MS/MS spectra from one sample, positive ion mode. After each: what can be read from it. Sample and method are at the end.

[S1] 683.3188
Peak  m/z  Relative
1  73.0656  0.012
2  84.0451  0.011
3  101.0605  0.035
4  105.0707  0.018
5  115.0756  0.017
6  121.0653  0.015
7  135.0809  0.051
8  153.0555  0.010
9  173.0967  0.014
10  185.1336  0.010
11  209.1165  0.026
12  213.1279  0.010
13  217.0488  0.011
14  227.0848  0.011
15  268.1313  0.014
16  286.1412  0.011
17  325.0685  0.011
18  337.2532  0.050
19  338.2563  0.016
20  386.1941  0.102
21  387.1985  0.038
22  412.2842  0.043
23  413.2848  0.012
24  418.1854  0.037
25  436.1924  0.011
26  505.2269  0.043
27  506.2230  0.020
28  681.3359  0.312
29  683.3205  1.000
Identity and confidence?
The ion is C39H48NaO9+. This ion alone may not settle the call. Observed at 10.3 min.

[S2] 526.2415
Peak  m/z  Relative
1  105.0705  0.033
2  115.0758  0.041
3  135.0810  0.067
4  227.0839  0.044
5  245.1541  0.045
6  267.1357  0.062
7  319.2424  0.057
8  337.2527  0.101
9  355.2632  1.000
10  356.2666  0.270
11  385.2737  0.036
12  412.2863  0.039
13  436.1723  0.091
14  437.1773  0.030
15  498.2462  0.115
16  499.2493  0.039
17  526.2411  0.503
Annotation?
Tentative composition C27H37NNaO8+. This ion alone may not settle the call. Observed at 10.3 min.
Peak formulas, by exact mass: 526.2411 = C27H37NNaO8+ (precursor); 498.2462 = C26H37NNaO7+; 436.1723 = C23H27NNaO6+; 319.2424 = C24H31+; 267.1357 = C16H20NaO2+; 245.1541 = C16H21O2+; 135.0810 = C9H11O+; 115.0758 = C6H11O2+

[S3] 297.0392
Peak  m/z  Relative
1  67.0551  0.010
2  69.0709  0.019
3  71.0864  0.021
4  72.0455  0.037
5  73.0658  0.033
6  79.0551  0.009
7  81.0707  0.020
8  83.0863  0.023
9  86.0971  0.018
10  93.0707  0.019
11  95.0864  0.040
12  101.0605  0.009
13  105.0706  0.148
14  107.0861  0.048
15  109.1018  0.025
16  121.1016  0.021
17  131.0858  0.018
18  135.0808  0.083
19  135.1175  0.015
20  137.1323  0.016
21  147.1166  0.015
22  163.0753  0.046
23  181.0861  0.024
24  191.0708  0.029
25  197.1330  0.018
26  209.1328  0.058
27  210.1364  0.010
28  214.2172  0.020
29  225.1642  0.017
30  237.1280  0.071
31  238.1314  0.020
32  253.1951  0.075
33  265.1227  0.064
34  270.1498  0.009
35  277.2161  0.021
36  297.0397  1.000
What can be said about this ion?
Small ions: 101.0605 C5H9O2+, 95.0864 C7H11+, 93.0707 C7H9+, 86.0971 C5H12N+, 83.0863 C6H11+, 81.0707 C6H9+, 79.0551 C6H7+, 73.0658 C4H9O+, 71.0864 C5H11+, 67.0551 C5H7+. Observed at 10.3 min.

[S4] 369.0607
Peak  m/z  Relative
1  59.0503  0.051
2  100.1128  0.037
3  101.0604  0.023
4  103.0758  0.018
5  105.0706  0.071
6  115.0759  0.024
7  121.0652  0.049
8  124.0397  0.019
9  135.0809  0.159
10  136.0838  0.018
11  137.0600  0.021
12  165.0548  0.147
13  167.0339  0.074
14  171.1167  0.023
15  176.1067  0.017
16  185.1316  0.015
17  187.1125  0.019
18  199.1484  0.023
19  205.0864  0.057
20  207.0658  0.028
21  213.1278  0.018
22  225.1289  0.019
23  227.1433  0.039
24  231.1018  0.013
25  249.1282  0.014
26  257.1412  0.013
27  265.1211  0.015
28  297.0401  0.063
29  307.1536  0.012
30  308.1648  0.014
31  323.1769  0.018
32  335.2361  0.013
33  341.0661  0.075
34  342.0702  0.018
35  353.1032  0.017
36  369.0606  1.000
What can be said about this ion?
Neutral losses: CO to 341.0661. Small ions: 135.0809 C9H11O+, 124.0397 C6H6NO2+, 121.0652 C8H9O+, 115.0759 C6H11O2+, 105.0706 C8H9+, 103.0758 C5H11O2+, 101.0604 C5H9O2+, 100.1128 C6H14N+. Observed at 10.3 min.

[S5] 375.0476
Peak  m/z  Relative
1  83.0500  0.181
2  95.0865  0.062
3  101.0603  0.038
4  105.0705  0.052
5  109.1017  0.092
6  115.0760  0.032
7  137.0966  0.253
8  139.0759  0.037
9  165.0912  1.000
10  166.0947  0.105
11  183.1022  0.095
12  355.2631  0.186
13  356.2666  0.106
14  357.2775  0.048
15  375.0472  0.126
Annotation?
Ranked ion formulas (unconfirmed): C14H16O10P+, score 0.22. Small ions: 137.0966 C9H13O+, 109.1017 C8H13+, 105.0705 C8H9+, 95.0865 C7H11+, 83.0500 C5H7O+. Observed at 10.3 min.

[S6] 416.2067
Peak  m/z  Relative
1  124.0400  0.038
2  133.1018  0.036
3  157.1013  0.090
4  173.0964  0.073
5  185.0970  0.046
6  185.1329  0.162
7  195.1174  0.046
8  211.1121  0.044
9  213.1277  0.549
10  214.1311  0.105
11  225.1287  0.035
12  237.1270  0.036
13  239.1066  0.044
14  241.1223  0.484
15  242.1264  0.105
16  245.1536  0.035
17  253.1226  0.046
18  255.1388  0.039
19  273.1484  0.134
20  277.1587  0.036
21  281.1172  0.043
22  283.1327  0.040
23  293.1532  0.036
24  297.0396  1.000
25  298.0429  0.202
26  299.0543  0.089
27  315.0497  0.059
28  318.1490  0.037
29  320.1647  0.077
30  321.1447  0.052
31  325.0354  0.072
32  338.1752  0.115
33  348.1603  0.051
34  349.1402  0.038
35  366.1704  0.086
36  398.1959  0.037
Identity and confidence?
The ion is C23H30NO6+. Observed at 10.3 min.
Peak formulas, by exact mass: 366.1704 = C22H24NO4+; 348.1603 = C22H22NO3+; 338.1752 = C21H24NO3+; 320.1647 = C21H22NO2+; 283.1327 = C18H19O3+; 281.1172 = C18H17O3+; 273.1484 = C17H21O3+; 253.1226 = C17H17O2+; 241.1223 = C16H17O2+; 239.1066 = C16H15O2+; 213.1277 = C15H17O+; 211.1121 = C15H15O+; 195.1174 = C15H15+; 185.1329 = C14H17+; 185.0970 = C13H13O+; 173.0964 = C12H13O+; 157.1013 = C12H13+

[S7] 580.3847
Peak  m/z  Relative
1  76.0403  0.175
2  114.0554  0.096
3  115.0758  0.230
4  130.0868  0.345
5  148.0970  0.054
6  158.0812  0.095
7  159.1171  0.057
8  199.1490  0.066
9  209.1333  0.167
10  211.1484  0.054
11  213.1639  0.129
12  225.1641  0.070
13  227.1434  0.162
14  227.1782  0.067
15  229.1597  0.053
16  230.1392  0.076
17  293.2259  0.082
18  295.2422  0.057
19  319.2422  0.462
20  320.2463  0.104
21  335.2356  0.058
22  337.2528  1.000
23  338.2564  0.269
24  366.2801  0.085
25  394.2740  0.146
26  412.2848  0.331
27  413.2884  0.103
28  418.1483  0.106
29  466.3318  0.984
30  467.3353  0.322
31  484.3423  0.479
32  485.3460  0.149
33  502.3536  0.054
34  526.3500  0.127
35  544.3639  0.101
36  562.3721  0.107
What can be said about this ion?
C32H54NO8+; most likely C32H53NO8 as [M+H]+. No structure assigned. Class: Steroids and steroid derivatives. Observed at 10.3 min.
Peak formulas, by exact mass: 544.3639 = C32H50NO6+; 526.3500 = C29H50O8+•; 502.3536 = C30H48NO5+; 484.3423 = C30H46NO4+; 466.3318 = C30H44NO3+; 412.2848 = C23H40O6+•; 394.2740 = C23H38O5+•; 295.2422 = C22H31+; 293.2259 = C22H29+; 230.1392 = C11H20NO4+; 229.1597 = C16H21O+; 227.1434 = C16H19O+; 225.1641 = C17H21+; 213.1639 = C16H21+; 211.1484 = C16H19+; 209.1333 = C16H17+; 199.1490 = C15H19+; 159.1171 = C12H15+; 158.0812 = C7H12NO3+; 148.0970 = C6H14NO3+; 130.0868 = C6H12NO2+; 115.0758 = C6H11O2+; 114.0554 = C5H8NO2+; 76.0403 = C2H6NO2+

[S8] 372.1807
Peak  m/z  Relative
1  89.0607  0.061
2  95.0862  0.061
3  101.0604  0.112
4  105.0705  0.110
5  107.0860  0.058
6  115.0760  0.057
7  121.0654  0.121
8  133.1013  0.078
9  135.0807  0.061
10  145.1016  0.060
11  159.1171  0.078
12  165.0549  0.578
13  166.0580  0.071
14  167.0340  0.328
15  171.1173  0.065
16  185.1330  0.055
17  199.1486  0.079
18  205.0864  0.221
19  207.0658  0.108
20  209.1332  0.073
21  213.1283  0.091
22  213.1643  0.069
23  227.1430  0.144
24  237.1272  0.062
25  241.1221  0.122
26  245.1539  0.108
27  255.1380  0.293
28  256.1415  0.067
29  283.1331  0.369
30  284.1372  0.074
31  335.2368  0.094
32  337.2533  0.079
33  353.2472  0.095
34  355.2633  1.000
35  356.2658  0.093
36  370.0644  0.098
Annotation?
Tentative composition C21H26NO5+. Observed at 10.3 min.
Peak formulas, by exact mass: 283.1331 = C18H19O3+; 255.1380 = C17H19O2+; 245.1539 = C16H21O2+; 241.1221 = C16H17O2+; 237.1272 = C17H17O+; 227.1430 = C16H19O+; 213.1643 = C16H21+; 213.1283 = C15H17O+; 209.1332 = C16H17+; 207.0658 = C11H11O4+; 205.0864 = C12H13O3+; 199.1486 = C15H19+; 185.1330 = C14H17+; 171.1173 = C13H15+; 167.0340 = C8H7O4+; 165.0549 = C9H9O3+; 159.1171 = C12H15+; 145.1016 = C11H13+; 135.0807 = C9H11O+; 133.1013 = C10H13+; 121.0654 = C8H9O+; 115.0760 = C6H11O2+; 107.0860 = C8H11+; 105.0705 = C8H9+; 101.0604 = C5H9O2+; 95.0862 = C7H11+

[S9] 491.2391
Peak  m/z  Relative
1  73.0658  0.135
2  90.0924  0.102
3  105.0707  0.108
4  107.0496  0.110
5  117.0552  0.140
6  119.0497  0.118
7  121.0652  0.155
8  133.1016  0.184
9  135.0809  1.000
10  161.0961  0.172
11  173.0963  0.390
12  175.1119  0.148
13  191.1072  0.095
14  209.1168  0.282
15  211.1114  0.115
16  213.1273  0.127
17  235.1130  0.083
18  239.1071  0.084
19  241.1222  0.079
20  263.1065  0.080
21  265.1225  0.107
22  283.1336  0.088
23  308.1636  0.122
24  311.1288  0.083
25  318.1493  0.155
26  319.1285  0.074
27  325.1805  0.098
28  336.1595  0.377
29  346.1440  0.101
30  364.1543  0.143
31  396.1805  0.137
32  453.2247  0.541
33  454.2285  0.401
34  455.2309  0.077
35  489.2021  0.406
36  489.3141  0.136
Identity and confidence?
Tentative composition C25H35N2O8+. This ion alone may not settle the call. Observed at 10.3 min.
Peak formulas, by exact mass: 453.2247 = C22H33N2O8+; 396.1805 = C23H26NO5+; 364.1543 = C22H22NO4+; 346.1440 = C22H20NO3+; 336.1595 = C18H24O6+•; 325.1805 = C21H25O3+; 319.1285 = C16H19N2O5+; 311.1288 = C19H19O4+; 308.1636 = C17H24O5+•; 283.1336 = C18H19O3+; 265.1225 = C18H17O2+; 263.1065 = C18H15O2+; 241.1222 = C16H17O2+; 239.1071 = C16H15O2+; 235.1130 = C17H15O+; 213.1273 = C15H17O+; 211.1114 = C15H15O+; 191.1072 = C12H15O2+; 175.1119 = C12H15O+; 173.0963 = C12H13O+; 161.0961 = C11H13O+; 135.0809 = C9H11O+; 133.1016 = C10H13+; 121.0652 = C8H9O+; 119.0497 = C8H7O+; 117.0552 = C5H9O3+; 107.0496 = C7H7O+; 105.0707 = C8H9+; 90.0924 = C4H12NO+; 73.0658 = C4H9O+

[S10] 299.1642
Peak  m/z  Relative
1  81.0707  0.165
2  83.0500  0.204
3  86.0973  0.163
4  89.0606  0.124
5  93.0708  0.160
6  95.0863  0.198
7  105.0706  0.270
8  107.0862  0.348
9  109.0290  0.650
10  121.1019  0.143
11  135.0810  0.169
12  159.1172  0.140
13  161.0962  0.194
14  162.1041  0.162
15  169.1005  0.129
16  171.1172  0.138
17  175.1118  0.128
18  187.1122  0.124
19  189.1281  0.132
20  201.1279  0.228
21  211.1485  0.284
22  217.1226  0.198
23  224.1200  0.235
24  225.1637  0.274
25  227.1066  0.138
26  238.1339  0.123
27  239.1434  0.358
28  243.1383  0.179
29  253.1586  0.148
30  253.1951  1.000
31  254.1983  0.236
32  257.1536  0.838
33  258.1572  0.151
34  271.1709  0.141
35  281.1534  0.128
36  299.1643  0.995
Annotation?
Neutral losses: C2H2O to 257.1536, CH2O2 to 253.1586, C2H4O2 to 239.1434, C2H2O3 to 225.1637. Small ions: 171.1172 C13H15+, 159.1172 C12H15+, 135.0810 C9H11O+, 121.1019 C9H13+, 109.0290 C6H5O2+, 107.0862 C8H11+, 105.0706 C8H9+, 95.0863 C7H11+, 93.0708 C7H9+, 89.0606 C4H9O2+, 86.0973 C5H12N+, 83.0500 C5H7O+, 81.0707 C6H9+. Possible markers: 86.0973 (leucine or isoleucine immonium). Observed at 10.3 min.

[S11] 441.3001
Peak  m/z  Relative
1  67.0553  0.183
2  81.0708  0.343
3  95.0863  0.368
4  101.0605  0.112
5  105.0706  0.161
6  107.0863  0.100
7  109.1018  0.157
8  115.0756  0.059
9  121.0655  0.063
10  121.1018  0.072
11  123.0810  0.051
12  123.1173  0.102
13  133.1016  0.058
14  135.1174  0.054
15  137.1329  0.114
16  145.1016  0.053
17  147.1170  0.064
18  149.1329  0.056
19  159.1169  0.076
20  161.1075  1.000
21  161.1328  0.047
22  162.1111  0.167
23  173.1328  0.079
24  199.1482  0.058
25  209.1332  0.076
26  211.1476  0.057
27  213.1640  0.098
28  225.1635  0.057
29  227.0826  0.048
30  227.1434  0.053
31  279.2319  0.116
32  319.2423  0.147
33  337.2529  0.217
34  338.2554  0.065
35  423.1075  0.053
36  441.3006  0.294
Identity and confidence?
The ion is C28H41O4+. This ion alone may not settle the call. Observed at 10.3 min.
Peak formulas, by exact mass: 441.3006 = C28H41O4+ (precursor); 337.2529 = C24H33O+; 319.2423 = C24H31+; 279.2319 = C18H31O2+; 227.1434 = C16H19O+; 225.1635 = C17H21+; 213.1640 = C16H21+; 209.1332 = C16H17+; 199.1482 = C15H19+; 173.1328 = C13H17+; 161.1328 = C12H17+; 159.1169 = C12H15+; 149.1329 = C11H17+; 147.1170 = C11H15+; 145.1016 = C11H13+; 137.1329 = C10H17+; 135.1174 = C10H15+; 133.1016 = C10H13+; 123.1173 = C9H15+; 123.0810 = C8H11O+; 121.1018 = C9H13+; 121.0655 = C8H9O+; 115.0756 = C6H11O2+; 109.1018 = C8H13+; 107.0863 = C8H11+; 105.0706 = C8H9+; 101.0605 = C5H9O2+; 95.0863 = C7H11+; 81.0708 = C6H9+; 67.0553 = C5H7+

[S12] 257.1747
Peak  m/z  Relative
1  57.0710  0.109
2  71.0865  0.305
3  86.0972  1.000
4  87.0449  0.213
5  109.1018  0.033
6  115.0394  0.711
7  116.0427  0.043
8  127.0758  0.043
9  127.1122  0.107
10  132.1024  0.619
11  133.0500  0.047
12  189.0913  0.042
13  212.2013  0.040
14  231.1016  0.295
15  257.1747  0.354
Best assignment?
Small ions: 127.1122 C8H15O+, 115.0394 C5H7O3+, 87.0449 C4H7O2+, 86.0972 C5H12N+, 71.0865 C5H11+. Possible markers: 86.0972 (leucine or isoleucine immonium). Observed at 10.3 min.

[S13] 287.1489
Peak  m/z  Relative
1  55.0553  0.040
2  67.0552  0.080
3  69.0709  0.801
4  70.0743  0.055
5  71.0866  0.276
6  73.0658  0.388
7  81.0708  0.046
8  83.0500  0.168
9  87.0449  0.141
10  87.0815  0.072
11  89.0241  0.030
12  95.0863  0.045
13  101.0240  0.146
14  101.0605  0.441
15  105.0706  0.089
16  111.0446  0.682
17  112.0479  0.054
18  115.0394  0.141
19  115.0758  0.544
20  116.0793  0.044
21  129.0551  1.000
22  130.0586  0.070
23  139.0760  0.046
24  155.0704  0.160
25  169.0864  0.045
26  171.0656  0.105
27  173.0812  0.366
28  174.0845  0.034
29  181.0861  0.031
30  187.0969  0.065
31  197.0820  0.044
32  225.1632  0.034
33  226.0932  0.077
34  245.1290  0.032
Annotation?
Tentative composition C14H23O6+. Observed at 10.3 min.
Peak formulas, by exact mass: 197.0820 = C10H13O4+; 187.0969 = C9H15O4+; 173.0812 = C8H13O4+; 171.0656 = C8H11O4+; 169.0864 = C9H13O3+; 155.0704 = C8H11O3+; 139.0760 = C8H11O2+; 129.0551 = C6H9O3+; 115.0758 = C6H11O2+; 115.0394 = C5H7O3+; 111.0446 = C6H7O2+; 105.0706 = C8H9+; 101.0605 = C5H9O2+; 101.0240 = C4H5O3+; 95.0863 = C7H11+; 87.0815 = C5H11O+; 87.0449 = C4H7O2+; 83.0500 = C5H7O+; 81.0708 = C6H9+; 73.0658 = C4H9O+; 71.0866 = C5H11+; 69.0709 = C5H9+; 67.0552 = C5H7+; 55.0553 = C4H7+

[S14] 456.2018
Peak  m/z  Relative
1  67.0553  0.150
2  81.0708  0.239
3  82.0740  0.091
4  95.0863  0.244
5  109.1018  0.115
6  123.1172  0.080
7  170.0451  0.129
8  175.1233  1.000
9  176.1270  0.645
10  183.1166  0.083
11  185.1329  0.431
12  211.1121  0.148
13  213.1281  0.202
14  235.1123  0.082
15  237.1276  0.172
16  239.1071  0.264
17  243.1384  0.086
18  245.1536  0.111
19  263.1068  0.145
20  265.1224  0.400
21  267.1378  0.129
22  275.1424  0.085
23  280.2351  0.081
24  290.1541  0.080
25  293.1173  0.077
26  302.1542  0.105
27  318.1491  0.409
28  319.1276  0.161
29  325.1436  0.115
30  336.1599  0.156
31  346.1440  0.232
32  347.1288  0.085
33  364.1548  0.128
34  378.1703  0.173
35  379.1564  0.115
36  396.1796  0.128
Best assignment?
Tentative composition C25H30NO7+. This ion alone may not settle the call. Observed at 10.3 min.
Peak formulas, by exact mass: 379.1564 = C23H23O5+; 378.1703 = C23H24NO4+; 364.1548 = C22H22NO4+; 347.1288 = C22H19O4+; 346.1440 = C22H20NO3+; 336.1599 = C21H22NO3+; 325.1436 = C20H21O4+; 318.1491 = C21H20NO2+; 302.1542 = C21H20NO+; 293.1173 = C19H17O3+; 290.1541 = C20H20NO+; 267.1378 = C18H19O2+; 265.1224 = C18H17O2+; 263.1068 = C18H15O2+; 245.1536 = C16H21O2+; 243.1384 = C16H19O2+; 239.1071 = C16H15O2+; 237.1276 = C17H17O+; 235.1123 = C17H15O+; 213.1281 = C15H17O+; 211.1121 = C15H15O+; 185.1329 = C14H17+; 183.1166 = C14H15+; 170.0451 = C7H8NO4+; 123.1172 = C9H15+; 109.1018 = C8H13+; 95.0863 = C7H11+; 81.0708 = C6H9+; 67.0553 = C5H7+

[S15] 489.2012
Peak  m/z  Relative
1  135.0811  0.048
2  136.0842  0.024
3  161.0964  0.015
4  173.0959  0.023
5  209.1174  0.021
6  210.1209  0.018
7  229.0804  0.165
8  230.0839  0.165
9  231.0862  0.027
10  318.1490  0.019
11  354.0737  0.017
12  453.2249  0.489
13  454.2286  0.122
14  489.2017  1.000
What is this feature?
C25H35ClNaO6+; most likely C25H35ClO6 as [M+Na]+. No structure assigned. Class: Benzene and substituted derivatives. Observed at 10.3 min.
Possible structures for C25H35ClO6 [M+Na]+ (probability): CC(C)(c1ccc(OCC(O)CO)cc1)c1ccc(OCC(O)COCCCCCl)cc1 (in silico) 0.12; CC(C)(c1ccc(OCC(O)CCl)cc1)c1ccc(OCC(O)COCCCCO)cc1 0.11; other 0.77
Peak formulas, by exact mass: 489.2017 = C25H35ClNaO6+ (precursor); 453.2249 = C25H34NaO6+; 209.1174 = C12H17O3+; 173.0959 = C12H13O+; 135.0811 = C9H11O+

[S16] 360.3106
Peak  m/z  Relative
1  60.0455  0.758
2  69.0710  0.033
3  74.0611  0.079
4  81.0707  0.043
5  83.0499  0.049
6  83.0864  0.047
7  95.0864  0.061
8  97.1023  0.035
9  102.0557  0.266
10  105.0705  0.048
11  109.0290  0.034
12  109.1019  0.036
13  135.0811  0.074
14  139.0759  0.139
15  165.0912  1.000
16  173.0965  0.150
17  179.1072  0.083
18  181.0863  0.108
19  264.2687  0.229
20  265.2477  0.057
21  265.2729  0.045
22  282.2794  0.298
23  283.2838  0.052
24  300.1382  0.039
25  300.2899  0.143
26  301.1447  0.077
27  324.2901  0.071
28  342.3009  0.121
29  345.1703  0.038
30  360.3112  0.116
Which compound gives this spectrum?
Probably Cer 20:0;O3, C20H41NO4, as [M+H]+. Observed at 10.4 min.
Peak formulas, by exact mass: 360.3112 = C20H42NO4+ (precursor); 342.3009 = C20H40NO3+; 324.2901 = C20H38NO2+; 300.2899 = C18H38NO2+; 282.2794 = C18H36NO+; 264.2687 = C18H34N+; 179.1072 = C11H15O2+; 165.0912 = C10H13O2+; 139.0759 = C8H11O2+; 135.0811 = C9H11O+; 105.0705 = C8H9+; 102.0557 = C4H8NO2+; 95.0864 = C7H11+; 83.0864 = C6H11+; 83.0499 = C5H7O+; 81.0707 = C6H9+; 74.0611 = C3H8NO+; 60.0455 = C2H6NO+

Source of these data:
Species: Fusarium fujikuroi
Instrument: Q Exactive
Treatment: unconditioned medium control
Material: culture extract
Medium: low-nitrogen ICI medium (6 mM NH4NO3)
Dataset: Fusarium
